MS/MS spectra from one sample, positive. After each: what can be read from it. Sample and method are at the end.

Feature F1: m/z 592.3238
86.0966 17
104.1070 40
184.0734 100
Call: Tentatively 2-(prostaglandin H2)-glycero-3-phosphocholine, CCCCCC(O)C=CC1C2CC(OO2)C1CC=CCCCC(=O)OC(CO)COP(=O)([O-])OCC[N+](C)(C)C or a related isomer (C28H50NO10P, [M+H]+). It comes off at 4.3 min.
Peak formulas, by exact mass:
184.0734: C5H15NO4P+
104.1070: C5H14NO+
86.0966: C5H12N+
Structure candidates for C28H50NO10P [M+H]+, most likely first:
2-(prostaglandin H2)-glycero-3-phosphocholine, CCCCCC(O)C=CC1C2CC(OO2)C1CC=CCCCC(=O)OC(CO)COP(=O)([O-])OCC[N+](C)(C)C (16%)
2-(prostaglandin E2)-glycero-3-phosphocholine, CCCCCC(O)C=CC1C(O)CC(=O)C1CC=CCCCC(=O)OC(CO)COP(=O)([O-])OCC[N+](C)(C)C (12%)
other (72%)

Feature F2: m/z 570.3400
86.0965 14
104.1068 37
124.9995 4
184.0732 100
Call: A weak lead: LPC 18:1;O3, C26H52NO10P, [M+H]+. It comes off at 4.3 min.
Peak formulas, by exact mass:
184.0732: C5H15NO4P+
124.9995: C2H6O4P+
104.1068: C5H14NO+
86.0965: C5H12N+

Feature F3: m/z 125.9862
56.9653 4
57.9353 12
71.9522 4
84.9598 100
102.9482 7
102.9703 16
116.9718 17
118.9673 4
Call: Reads as inorganic or metal-containing ion. It comes off at 4.3 min.

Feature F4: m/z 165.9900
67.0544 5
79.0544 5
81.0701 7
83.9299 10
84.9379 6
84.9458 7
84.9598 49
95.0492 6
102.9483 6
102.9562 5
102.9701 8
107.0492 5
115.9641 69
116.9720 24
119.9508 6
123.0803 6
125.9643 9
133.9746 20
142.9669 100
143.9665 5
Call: Reads as inorganic or metal-containing ion. It comes off at 4.4 min.

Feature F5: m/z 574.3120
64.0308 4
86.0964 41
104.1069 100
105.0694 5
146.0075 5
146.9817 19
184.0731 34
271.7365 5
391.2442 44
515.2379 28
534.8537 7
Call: A weak lead: LPC 18:2;O2, C26H50NO9P, [M+Na]+. It comes off at 4.4 min.
Peak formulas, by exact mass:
515.2379: C23H41NaO9P+
391.2442: C21H36NaO5+
146.9817: C2H5NaO4P+
146.0075: C4H4NO5+
105.0694: C8H9+
104.1069: C5H14NO+
86.0964: C5H12N+

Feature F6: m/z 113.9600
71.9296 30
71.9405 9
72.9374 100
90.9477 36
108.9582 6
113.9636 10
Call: Reads as inorganic or metal-containing ion. It comes off at 4.4 min.

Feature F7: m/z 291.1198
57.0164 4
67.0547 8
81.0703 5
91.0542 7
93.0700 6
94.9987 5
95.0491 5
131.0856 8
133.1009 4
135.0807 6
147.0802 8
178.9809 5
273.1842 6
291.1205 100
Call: Tentative composition C14H20NaO5+. It comes off at 4.4 min.
Peak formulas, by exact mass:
291.1205: precursor
147.0802: C10H11O+
135.0807: C9H11O+
133.1009: C10H13+
131.0856: C10H11+
95.0491: C6H7O+
93.0700: C7H9+
91.0542: C7H7+
81.0703: C6H9+
67.0547: C5H7+

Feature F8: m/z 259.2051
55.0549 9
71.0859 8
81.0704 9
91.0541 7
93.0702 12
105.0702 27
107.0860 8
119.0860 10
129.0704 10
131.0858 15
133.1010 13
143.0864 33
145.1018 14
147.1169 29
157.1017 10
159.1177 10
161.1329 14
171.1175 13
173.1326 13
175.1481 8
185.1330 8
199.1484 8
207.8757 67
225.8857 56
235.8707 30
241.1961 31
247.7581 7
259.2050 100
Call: Ion formula C18H27O+; adduct and structure open. It comes off at 4.4 min.
Peak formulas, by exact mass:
259.2050: precursor
199.1484: C15H19+
185.1330: C14H17+
175.1481: C13H19+
173.1326: C13H17+
171.1175: C13H15+
161.1329: C12H17+
159.1177: C12H15+
157.1017: C12H13+
147.1169: C11H15+
145.1018: C11H13+
143.0864: C11H11+
133.1010: C10H13+
131.0858: C10H11+
129.0704: C10H9+
119.0860: C9H11+
107.0860: C8H11+
105.0702: C8H9+
93.0702: C7H9+
91.0541: C7H7+
81.0704: C6H9+
71.0859: C5H11+
55.0549: C4H7+

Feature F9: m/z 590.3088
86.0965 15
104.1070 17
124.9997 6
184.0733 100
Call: Tentative composition C28H49NO10P+. It comes off at 4.4 min.
Peak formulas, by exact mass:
184.0733: C5H15NO4P+
124.9997: C2H6O4P+
104.1070: C5H14NO+
86.0965: C5H12N+

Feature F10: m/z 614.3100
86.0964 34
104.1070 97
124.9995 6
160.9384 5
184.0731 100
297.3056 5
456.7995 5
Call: Tentative composition C30H49NO10P+. It comes off at 4.4 min.
Peak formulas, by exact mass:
184.0731: C5H15NO4P+
124.9995: C2H6O4P+
104.1070: C5H14NO+
86.0964: C5H12N+

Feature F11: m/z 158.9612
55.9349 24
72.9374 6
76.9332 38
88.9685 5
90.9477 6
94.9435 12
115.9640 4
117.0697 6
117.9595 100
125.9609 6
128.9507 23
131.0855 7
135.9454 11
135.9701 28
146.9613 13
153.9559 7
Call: Reads as inorganic or metal-containing ion. It comes off at 4.5 min.

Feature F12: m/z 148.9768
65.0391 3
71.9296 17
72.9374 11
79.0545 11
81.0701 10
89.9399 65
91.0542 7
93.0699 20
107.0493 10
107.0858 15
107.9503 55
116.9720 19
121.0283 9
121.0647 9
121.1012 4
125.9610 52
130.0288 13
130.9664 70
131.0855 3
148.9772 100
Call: Reads as inorganic or metal-containing ion. It comes off at 4.5 min.

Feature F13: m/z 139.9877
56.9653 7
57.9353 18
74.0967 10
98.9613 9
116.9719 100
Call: Reads as inorganic or metal-containing ion. It comes off at 4.6 min.

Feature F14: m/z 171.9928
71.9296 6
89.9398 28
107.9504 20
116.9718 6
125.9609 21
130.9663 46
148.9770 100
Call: Reads as inorganic or metal-containing ion. It comes off at 4.6 min.

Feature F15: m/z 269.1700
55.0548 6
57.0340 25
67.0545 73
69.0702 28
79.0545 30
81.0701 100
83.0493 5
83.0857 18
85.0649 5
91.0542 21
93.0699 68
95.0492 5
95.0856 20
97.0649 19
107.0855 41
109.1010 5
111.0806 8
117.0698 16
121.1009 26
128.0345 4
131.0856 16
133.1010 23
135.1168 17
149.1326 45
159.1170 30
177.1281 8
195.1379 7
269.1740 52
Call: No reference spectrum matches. No formula scored well. Small ions: 149.1326 C11H17+, 135.1168 C10H15+, 133.1010 C10H13+, 111.0806 C7H11O+, 107.0855 C8H11+, 97.0649 C6H9O+, 95.0856 C7H11+, 95.0492 C6H7O+, 93.0699 C7H9+, 91.0542 C7H7+, 85.0649 C5H9O+, 83.0857 C6H11+, 83.0493 C5H7O+, 81.0701 C6H9+, 79.0545 C6H7+, 69.0702 C5H9+, 67.0545 C5H7+, 57.0340 C3H5O+, 55.0548 C4H7+. It comes off at 4.6 min.

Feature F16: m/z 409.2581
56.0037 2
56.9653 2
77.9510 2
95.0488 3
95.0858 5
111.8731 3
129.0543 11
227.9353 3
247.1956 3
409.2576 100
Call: Tentative composition C23H37O6+. It comes off at 4.6 min.
Peak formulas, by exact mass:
409.2576: precursor
129.0543: C6H9O3+
95.0858: C7H11+
95.0488: C6H7O+
Structure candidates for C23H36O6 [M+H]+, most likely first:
CC(C(=O)OOC(=O)CCC1C2CC3CC(C2)CC1C3)C(C)C(=O)OC(C)(C)C (11%)
other (89%)

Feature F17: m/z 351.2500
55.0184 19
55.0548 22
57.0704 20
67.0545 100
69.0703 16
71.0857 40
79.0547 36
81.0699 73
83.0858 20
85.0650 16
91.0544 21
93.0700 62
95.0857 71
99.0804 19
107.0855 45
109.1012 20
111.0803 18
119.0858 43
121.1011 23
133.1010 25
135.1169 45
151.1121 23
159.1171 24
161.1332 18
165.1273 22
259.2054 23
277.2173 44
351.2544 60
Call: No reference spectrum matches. Formula candidates: C19H36NaO4+ 0.14. Small ions: 151.1121 C10H15O+, 135.1169 C10H15+, 133.1010 C10H13+, 121.1011 C9H13+, 119.0858 C9H11+, 111.0803 C7H11O+, 109.1012 C8H13+, 107.0855 C8H11+, 99.0804 C6H11O+, 95.0857 C7H11+, 93.0700 C7H9+, 91.0544 C7H7+, 85.0650 C5H9O+, 83.0858 C6H11+, 81.0699 C6H9+, 79.0547 C6H7+, 71.0857 C5H11+, 69.0703 C5H9+, 67.0545 C5H7+, 57.0704 C4H9+, 55.0548 C4H7+, 55.0184 C3H3O+. It comes off at 4.6 min.

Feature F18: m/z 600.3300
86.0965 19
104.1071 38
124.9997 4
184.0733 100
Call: Likely formula C30H50NO9P ([M+H]+, ion C30H51NO9P+). It comes off at 4.6 min.
Peak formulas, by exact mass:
184.0733: C5H15NO4P+
124.9997: C2H6O4P+
104.1071: C5H14NO+
86.0965: C5H12N+

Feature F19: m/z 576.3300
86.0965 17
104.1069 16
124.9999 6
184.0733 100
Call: Likely formula C28H50NO9P ([M+H]+, ion C28H51NO9P+). Class: Glycerophospholipids. It comes off at 4.7 min.
Peak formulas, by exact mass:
184.0733: C5H15NO4P+
124.9999: C2H6O4P+
104.1069: C5H14NO+
86.0965: C5H12N+

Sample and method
Species: Mus musculus
Instrument: Q Exactive
Method: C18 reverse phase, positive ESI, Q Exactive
Extract: methanol-water (1:1)
Material: kidney
Sex: female
Data set: ABX 3D Mouse Plates 17-21
